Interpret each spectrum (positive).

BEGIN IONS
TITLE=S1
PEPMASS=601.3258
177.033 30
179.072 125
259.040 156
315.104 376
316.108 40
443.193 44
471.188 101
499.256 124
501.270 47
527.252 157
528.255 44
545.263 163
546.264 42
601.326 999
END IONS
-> Mass differences fit C4H8 to 545.263. Formula candidates: C30H49O12+ 0.16. Retention 494 s.

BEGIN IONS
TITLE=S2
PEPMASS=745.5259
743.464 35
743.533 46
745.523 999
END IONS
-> Best ion formula, uncertain: C38H79KN2O7P+. Another ion of the same compound would help confirm this. Retention 508 s.

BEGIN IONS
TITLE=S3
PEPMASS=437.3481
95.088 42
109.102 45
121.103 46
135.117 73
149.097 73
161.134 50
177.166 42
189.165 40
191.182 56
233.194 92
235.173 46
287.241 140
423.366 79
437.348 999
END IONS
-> Small ions: 121.103 C9H13+, 109.102 C8H13+. Retention 535 s.

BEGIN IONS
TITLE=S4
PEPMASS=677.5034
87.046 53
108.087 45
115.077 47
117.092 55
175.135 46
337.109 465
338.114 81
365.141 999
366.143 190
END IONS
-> Best ion formula, uncertain: C37H70N2NaO7+. This scan alone may not settle the call. Retention 541 s.

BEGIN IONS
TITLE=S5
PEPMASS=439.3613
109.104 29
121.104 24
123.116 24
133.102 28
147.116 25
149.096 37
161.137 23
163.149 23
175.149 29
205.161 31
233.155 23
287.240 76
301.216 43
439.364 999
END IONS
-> Formula candidates: C30H47O2+ 0.42. Retention 545 s.

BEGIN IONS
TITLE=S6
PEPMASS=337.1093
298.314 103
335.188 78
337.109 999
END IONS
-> Best ion formula, uncertain: C18H18NaO5+. This scan alone may not settle the call. Retention 548 s.

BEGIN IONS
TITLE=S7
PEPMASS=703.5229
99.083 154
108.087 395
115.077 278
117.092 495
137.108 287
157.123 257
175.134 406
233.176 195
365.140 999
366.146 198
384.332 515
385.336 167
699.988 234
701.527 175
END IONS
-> Small ions: 137.108 C8H13N2+, 115.077 C6H11O2+. Retention 552 s.

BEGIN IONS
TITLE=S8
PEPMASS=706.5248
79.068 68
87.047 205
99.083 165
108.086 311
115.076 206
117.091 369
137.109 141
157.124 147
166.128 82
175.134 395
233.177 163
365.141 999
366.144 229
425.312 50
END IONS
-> Small ions: 157.124 C9H17O2+, 137.109 C8H13N2+. Retention 552 s.

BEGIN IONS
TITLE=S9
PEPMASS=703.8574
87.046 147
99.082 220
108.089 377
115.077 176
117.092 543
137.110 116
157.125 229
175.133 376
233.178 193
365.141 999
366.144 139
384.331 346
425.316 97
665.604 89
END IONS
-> Small ions: 115.077 C6H11O2+, 87.046 C4H7O2+. Retention 553 s.

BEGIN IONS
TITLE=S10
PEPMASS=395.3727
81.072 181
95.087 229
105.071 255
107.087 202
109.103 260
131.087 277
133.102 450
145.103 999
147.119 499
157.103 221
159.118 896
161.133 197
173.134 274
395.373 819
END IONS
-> Small ions: 109.103 C8H13+, 107.087 C8H11+, 95.087 C7H11+, 81.072 C6H9+. Retention 554 s.

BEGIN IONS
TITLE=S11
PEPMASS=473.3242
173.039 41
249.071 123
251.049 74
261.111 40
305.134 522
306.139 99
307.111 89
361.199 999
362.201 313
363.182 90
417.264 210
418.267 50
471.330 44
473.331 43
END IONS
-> Best ion formula, uncertain: C29H46O3P+. This scan alone may not settle the call. Much of the strong signal is not assigned to this ion. Retention 558 s.

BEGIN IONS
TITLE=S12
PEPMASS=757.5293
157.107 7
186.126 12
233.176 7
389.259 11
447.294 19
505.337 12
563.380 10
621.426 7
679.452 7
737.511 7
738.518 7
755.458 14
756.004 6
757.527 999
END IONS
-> Best ion formula, uncertain: C42H75N2NaO6P+. Another ion of the same compound would help confirm this. Retention 563 s.

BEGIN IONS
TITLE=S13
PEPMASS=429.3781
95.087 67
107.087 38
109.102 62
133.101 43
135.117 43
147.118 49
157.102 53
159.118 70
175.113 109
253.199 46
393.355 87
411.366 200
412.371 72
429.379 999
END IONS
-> [M+H]+ of C29H48O2; a weak lead is CCC(CCC(C)C1CCC2C3C(=O)C=C4CC(O)CCC4(C)C3CCC12C)C(C)C or something close to it. Retention 564 s.
Assigned peaks: 95.087 C7H11+; 107.087 C8H11+; 109.102 C8H13+; 133.101 C10H13+; 135.117 C10H15+; 147.118 C11H15+; 157.102 C12H13+; 159.118 C12H15+; 175.113 C12H15O+; 393.355 C29H45+; 411.366 C29H47O+
Structure candidates for C29H48O2 [M+H]+, most likely first: CCC(CCC(C)C1CCC2C3C(=O)C=C4CC(O)CCC4(C)C3CCC12C)C(C)C (35%); CCC(CCC(C)C1CCC2C3C(C=O)=C4CC(O)CCC4(C)C3CCC12C)C(C)C (7%); Stigmastane-3,6-dione, CCC(CCC(C)C1CCC2C3CC(=O)C4CC(=O)CCC4(C)C3CCC12C)C(C)C (5%); none of these (53%)

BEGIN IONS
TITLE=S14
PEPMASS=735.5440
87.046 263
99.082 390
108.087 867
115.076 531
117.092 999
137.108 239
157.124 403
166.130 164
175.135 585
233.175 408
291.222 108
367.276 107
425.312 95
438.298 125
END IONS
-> Best ion formula, uncertain: C42H76N2O6P+. This scan alone may not settle the call. Retention 564 s.
Assigned peaks: 87.046 C4H7O2+; 99.082 C6H11O+; 115.076 C6H11O2+; 117.092 C6H13O2+; 157.124 C9H17O2+; 425.312 C20H46N2O5P+; 438.298 C21H45NO6P+

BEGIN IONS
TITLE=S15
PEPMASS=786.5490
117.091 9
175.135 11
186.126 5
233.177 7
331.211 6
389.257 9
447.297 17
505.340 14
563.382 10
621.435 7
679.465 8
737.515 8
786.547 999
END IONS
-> Best ion formula, uncertain: C44H78NNaO7P+. Another ion of the same compound would help confirm this. Retention 575 s.
Assigned peaks: 117.091 C6H13O2+; 175.135 C9H19O3+; 233.177 C12H25O4+; 786.547 C44H78NNaO7P+ precursor

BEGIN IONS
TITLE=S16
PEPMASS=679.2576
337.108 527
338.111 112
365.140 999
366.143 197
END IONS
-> Formula candidates: C33H43O15+ 0.28. Retention 579 s.

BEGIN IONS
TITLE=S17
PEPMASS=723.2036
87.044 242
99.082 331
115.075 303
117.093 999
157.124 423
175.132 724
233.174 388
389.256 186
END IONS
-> Small ions: 157.124 C9H17O2+, 87.044 C4H7O2+. Retention 580 s.

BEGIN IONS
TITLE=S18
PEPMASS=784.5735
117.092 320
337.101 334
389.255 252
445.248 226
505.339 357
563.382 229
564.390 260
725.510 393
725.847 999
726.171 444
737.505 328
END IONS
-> Best ion formula, uncertain: C44H83NO6PS+. This scan alone may not settle the call. Retention 582 s.

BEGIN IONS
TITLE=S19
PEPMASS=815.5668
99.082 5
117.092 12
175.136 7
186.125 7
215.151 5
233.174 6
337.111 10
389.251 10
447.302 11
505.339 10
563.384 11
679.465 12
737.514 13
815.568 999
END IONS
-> Best ion formula, uncertain: C46H81NaO8P+. Another ion of the same compound would help confirm this. Retention 589 s.
Assigned peaks: 99.082 C6H11O+; 117.092 C6H13O2+; 233.174 C12H25O4+

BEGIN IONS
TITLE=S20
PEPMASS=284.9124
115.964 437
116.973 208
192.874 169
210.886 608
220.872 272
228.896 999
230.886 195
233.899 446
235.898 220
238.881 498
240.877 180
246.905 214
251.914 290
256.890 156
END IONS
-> Likely inorganic or metal-containing ion. Retention 595 s.

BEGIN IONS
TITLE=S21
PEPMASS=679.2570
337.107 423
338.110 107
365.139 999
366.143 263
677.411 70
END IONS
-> Formula candidates: C31H44NaO15+ 0.09. Retention 612 s.

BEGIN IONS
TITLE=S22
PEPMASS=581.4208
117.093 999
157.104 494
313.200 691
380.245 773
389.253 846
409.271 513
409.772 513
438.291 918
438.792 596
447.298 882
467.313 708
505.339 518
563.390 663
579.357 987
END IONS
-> Small ions: 117.093 C6H13O2+. Retention 617 s.

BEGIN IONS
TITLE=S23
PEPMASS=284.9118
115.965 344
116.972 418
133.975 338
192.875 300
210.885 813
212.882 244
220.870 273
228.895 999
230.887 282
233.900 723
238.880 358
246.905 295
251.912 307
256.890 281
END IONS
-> Likely inorganic or metal-containing ion. Retention 623 s.

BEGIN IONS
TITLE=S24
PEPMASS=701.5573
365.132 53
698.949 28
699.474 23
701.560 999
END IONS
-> Best ion formula, uncertain: C38H78NaO9+. Another ion of the same compound would help confirm this. Retention 632 s.

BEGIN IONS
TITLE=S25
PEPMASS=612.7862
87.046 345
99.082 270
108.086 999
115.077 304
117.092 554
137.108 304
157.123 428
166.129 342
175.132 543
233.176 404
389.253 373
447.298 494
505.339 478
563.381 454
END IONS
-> Small ions: 115.077 C6H11O2+, 99.082 C6H11O+, 87.046 C4H7O2+. Retention 641 s.

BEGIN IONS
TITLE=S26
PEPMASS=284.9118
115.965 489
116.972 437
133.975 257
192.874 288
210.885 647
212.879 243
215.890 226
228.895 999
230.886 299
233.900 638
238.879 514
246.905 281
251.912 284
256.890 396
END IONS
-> Likely inorganic or metal-containing ion. Retention 654 s.

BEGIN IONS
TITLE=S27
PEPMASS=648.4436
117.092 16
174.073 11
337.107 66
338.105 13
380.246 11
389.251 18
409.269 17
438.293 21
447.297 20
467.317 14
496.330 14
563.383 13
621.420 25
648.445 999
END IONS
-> Formula candidates: C35H63NNaO8+ 0.09. Retention 656 s.

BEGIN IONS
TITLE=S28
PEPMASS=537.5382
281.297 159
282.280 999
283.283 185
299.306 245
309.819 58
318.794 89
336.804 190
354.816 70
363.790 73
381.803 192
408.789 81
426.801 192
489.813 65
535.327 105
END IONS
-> [M+H]+ of C34H68N2O2; a weak lead is N-[2-(hexadecanoylamino)ethyl]hexadecanamide, CCCCCCCCCCCCCCCC(=O)NCCNC(=O)CCCCCCCCCCCCCCC or something close to it. Retention 677 s.
Assigned peaks: 281.297 C18H37N2+; 282.280 C18H36NO+; 299.306 C18H39N2O+
Structure candidates for C34H68N2O2 [M+H]+, most likely first: N-[2-(hexadecanoylamino)ethyl]hexadecanamide, CCCCCCCCCCCCCCCC(=O)NCCNC(=O)CCCCCCCCCCCCCCC (65%); none of these (35%)

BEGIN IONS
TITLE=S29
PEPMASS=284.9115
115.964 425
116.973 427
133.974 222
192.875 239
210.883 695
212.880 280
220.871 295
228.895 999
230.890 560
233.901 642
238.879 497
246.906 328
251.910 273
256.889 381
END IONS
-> Likely inorganic or metal-containing ion. Retention 684 s.

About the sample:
Sample origin: Homo sapiens
MS platform: maXis
Preparation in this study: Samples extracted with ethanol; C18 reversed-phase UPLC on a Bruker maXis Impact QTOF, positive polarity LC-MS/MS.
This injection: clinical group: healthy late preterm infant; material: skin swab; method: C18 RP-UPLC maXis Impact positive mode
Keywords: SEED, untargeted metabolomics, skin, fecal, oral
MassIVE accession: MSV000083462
